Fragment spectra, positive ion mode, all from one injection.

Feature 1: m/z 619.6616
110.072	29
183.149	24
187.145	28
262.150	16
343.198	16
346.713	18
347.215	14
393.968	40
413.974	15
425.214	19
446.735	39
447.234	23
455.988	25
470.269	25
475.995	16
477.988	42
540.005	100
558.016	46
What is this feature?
Reads as inorganic or metal-containing ion. This scan alone may not settle the call. Eluted at 284 s.

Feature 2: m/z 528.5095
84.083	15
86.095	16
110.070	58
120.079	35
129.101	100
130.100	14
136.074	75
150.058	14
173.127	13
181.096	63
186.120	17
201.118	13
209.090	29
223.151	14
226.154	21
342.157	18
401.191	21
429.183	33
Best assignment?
By mass alone: 86.095 C5H12N+. Commonly read as 86.095 (leucine or isoleucine immonium), though other structures fit. Eluted at 317 s.

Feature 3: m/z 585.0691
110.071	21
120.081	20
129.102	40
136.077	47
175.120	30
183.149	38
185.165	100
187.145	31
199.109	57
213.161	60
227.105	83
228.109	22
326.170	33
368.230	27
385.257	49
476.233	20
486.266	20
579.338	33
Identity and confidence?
No annotation. Eluted at 307 s.

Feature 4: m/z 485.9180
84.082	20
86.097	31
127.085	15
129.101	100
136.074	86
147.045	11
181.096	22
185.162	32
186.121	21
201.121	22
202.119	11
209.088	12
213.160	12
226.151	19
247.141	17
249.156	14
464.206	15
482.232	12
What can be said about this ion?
By mass alone: 86.097 C5H12N+, 84.082 C5H10N+. Commonly read as 86.097 (leucine or isoleucine immonium), 84.082 (lysine or pipecolate immonium), though other structures fit. Eluted at 298 s.

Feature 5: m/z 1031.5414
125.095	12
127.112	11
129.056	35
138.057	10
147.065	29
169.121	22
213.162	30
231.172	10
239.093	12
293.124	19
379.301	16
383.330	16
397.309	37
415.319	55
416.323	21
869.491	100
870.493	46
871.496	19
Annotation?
Losses from the precursor: C6H10O5 to 869.491. Likely Protodioscin, CC(CCC1(O)OC2CC3C4CC=C5CC(OC6OC(CO)C(OC7OC(C)C(O)C(O)C7O)C(O)C6OC6OC(C)C(O)C(O)C6O)CCC5(C)C4CCC3(C)C2C1C)COC1OC(CO)C(O)C(O)C1O or a close isomer (C51H84O22, [M+H-H2O]+). Likely class: Steroids and steroid derivatives. This scan alone may not settle the call. Eluted at 361 s.
Ranked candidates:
  CC1=C(CCC(C)COC2OC(CO)C(O)C(O)C2O)OC2CC3C4CC=C5CC(OC6OC(CO)C(O)C(OC7OC(C)C(O)C(O)C7O)C6OC6OC(C)C(O)C(O)C6O)CCC5(C)C4CCC3(C)C12 as [M+H]+ (7%)
  Pseudoprotodioscin, CC1=C(CCC(C)COC2OC(CO)C(O)C(O)C2O)OC2CC3C4CC=C5CC(OC6OC(CO)C(OC7OC(C)C(O)C(O)C7O)C(O)C6OC6OC(C)C(O)C(O)C6O)CCC5(C)C4CCC3(C)C12 as [M+H]+ (4%)
  CC(CCC1(O)OC2CC3C4CC=C5CC(OC6OC(CO)C(OC7OC(C)C(O)C(O)C7OC7OC(C)C(O)C(O)C7O)C(O)C6O)CCC5(C)C4CCC3(C)C2C1C)COC1OC(CO)C(O)C(O)C1O as [M+H-H2O]+ (4%)
  Protodioscin, CC(CCC1(O)OC2CC3C4CC=C5CC(OC6OC(CO)C(OC7OC(C)C(O)C(O)C7O)C(O)C6OC6OC(C)C(O)C(O)C6O)CCC5(C)C4CCC3(C)C2C1C)COC1OC(CO)C(O)C(O)C1O as [M+H-H2O]+ (3%)
  something else (82%)

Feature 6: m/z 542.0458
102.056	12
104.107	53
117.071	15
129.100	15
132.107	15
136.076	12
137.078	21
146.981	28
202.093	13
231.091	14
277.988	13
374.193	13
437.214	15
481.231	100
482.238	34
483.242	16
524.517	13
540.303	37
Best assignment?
By mass alone: 104.107 C5H14NO+, 102.056 C4H8NO2+. Commonly read as 104.107 (choline), though other structures fit. Eluted at 489 s.

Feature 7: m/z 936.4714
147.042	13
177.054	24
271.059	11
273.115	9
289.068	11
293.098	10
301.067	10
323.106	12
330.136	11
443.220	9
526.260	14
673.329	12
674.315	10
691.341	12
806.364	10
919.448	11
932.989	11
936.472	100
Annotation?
Losses from the precursor: NH3 to 919.448. Eluted at 316 s.

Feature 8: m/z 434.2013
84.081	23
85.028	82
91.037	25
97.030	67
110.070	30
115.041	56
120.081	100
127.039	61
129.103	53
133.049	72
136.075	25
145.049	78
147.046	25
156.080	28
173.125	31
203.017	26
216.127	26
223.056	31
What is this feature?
Fragment formulas: 145.049 C6H9O4+, 133.049 C5H9O4+, 97.030 C5H5O2+, 85.028 C4H5O2+. Best ion formula, uncertain: C19H32NO10+. Eluted at 280 s.

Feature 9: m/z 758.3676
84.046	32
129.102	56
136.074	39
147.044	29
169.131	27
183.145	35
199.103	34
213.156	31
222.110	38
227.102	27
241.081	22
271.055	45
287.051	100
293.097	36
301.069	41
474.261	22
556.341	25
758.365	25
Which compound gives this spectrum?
Unknown. Eluted at 299 s.

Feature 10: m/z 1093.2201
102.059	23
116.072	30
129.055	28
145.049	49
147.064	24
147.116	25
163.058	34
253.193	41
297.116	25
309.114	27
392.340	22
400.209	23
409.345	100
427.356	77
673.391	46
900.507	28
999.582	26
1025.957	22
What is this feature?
By mass alone: 116.072 C5H10NO2+. Eluted at 388 s.

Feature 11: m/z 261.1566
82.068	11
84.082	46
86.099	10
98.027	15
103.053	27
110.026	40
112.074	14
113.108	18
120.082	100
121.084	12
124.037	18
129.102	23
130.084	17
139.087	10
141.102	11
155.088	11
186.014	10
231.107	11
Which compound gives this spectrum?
By mass alone: 113.108 C6H13N2+, 84.082 C5H10N+. Commonly read as 84.082 (lysine or pipecolate immonium), though other structures fit. Eluted at 271 s.

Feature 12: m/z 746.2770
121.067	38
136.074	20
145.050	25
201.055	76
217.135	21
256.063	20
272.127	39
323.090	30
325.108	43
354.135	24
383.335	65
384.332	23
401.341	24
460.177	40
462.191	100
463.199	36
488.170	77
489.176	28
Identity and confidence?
Best ion formula, uncertain: C39H44N3O10S+. Eluted at 357 s.

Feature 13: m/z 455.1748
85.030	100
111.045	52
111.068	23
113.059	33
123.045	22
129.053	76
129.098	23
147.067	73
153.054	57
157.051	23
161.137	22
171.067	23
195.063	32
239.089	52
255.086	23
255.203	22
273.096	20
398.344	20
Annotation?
Fragments: 239.089 C12H15O5+, 153.054 C8H9O3+, 129.053 C6H9O3+, 113.059 C6H9O2+, 111.045 C6H7O2+, 85.030 C4H5O2+. Best ion formula, uncertain: C18H31O13+. Eluted at 349 s.

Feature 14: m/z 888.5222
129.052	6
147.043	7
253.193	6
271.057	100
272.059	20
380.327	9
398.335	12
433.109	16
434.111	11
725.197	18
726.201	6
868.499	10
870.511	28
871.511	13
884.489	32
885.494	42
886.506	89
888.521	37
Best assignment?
Losses from the precursor: H2O to 870.511. Eluted at 330 s.

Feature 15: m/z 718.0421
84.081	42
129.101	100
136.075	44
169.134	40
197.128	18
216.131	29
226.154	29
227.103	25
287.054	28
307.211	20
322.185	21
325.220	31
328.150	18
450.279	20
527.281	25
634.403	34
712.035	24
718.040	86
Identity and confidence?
By mass alone: 84.081 C5H10N+. Commonly read as 84.081 (lysine or pipecolate immonium), though other structures fit. Eluted at 293 s.

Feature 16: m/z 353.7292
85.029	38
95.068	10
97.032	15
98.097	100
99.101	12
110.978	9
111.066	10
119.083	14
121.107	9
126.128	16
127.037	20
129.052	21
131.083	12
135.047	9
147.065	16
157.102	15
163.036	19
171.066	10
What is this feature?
By mass alone: 126.128 C8H16N+, 98.097 C6H12N+. Eluted at 343 s.

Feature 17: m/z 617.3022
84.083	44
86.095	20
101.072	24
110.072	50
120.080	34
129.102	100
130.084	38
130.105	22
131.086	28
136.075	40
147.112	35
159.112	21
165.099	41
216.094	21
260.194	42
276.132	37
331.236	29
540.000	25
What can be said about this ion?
By mass alone: 101.072 C4H9N2O+, 86.095 C5H12N+. Commonly read as 86.095 (leucine or isoleucine immonium), though other structures fit. Eluted at 262 s.

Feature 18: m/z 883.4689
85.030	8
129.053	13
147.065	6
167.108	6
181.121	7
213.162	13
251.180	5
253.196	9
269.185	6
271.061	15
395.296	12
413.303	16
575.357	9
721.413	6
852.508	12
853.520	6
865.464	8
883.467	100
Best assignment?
Losses from the precursor: H2O to 865.464, C6H10O5 to 721.413. By mass alone: 85.030 C4H5O2+. Eluted at 352 s.

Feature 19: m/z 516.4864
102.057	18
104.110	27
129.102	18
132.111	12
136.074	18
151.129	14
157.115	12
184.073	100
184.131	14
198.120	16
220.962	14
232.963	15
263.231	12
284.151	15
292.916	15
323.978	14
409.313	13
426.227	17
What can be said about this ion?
By mass alone: 132.111 C5H14N3O+, 102.057 C4H8NO2+. Eluted at 513 s.

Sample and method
Species: Solanum tuberosum
Instrument: maXis Impact
Preparation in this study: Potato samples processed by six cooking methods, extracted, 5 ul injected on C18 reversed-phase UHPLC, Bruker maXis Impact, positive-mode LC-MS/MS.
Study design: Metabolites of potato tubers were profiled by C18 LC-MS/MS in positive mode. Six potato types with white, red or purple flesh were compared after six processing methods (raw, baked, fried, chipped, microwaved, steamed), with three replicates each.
Strain: All Red
Flesh color: Red
Treatment: Microwaved
Material: potato tuber
Method: C18 reversed-phase, positive polarity, maXis Impact
Study: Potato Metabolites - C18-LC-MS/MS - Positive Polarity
Tags: Potato metabolites
